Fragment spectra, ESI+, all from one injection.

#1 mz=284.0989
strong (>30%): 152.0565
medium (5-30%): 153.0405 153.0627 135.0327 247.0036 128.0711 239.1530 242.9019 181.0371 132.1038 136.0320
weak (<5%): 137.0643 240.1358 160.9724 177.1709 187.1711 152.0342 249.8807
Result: Likely formula C10H13N5O5 ([M+H]+, ion C10H14N5O5+). Class: Purine nucleosides. This scan alone may not settle the call. RT 31 s.
Chance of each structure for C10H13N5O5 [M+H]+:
  Guanosine, Nc1nc2c(ncn2C2OC(CO)C(O)C2O)c(=O)[nH]1: 0.39
  not listed: 0.61
Peak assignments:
  m/z 153.0405 C5H5N4O2+
  m/z 152.0565 C5H6N5O+
  m/z 128.0711 C6H10NO2+

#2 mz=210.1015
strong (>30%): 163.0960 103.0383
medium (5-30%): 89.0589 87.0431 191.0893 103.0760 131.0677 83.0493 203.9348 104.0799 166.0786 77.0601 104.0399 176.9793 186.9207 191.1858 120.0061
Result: Fragments with one fitting formula: 103.0760 C5H11O2+, 89.0589 C4H9O2+, 77.0601 C3H9O2+. RT 59 s.

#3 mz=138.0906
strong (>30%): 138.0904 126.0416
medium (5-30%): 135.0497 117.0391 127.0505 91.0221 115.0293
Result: Ion formula probably C8H12NO+. This scan alone may not settle the call. RT 51 s.

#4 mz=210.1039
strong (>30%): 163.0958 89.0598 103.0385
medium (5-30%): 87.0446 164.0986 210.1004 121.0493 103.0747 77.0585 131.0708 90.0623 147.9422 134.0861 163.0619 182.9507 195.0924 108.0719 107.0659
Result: Unassigned. RT 61 s.

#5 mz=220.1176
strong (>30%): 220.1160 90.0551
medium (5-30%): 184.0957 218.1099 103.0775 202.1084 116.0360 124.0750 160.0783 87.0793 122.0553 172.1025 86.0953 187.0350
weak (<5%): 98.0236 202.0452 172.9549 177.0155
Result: Mass differences fit H2O to 202.1084, 2 H2O to 184.0957. Fragments with one fitting formula: 90.0551 C3H8NO2+. RT 51 s.

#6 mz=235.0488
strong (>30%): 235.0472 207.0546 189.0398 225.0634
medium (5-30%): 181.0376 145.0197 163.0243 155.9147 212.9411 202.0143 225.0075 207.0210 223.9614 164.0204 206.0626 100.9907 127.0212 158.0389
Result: Reads as metal adduct ion. This scan alone may not settle the call. RT 31 s.

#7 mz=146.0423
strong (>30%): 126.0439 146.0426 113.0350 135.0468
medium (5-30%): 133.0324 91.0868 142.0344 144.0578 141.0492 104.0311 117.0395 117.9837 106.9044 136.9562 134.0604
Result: Mass differences fit C2H2O to 104.0311. RT 114 s.

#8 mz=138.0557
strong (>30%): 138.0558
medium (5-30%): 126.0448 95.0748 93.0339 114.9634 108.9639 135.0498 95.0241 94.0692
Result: Ion formula probably C7H8NO2+. This scan alone may not settle the call. RT 52 s.

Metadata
Source: Homo sapiens
Mass spectrometer: maXis impact HD
Study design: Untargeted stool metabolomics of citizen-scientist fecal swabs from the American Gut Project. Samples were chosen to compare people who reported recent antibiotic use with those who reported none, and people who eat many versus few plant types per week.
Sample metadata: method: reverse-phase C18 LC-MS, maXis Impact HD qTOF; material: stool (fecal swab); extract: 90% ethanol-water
Data set: American Gut Phase 1 - Metabolomics
Keywords: human, stool, fecal, metabolome
MassIVE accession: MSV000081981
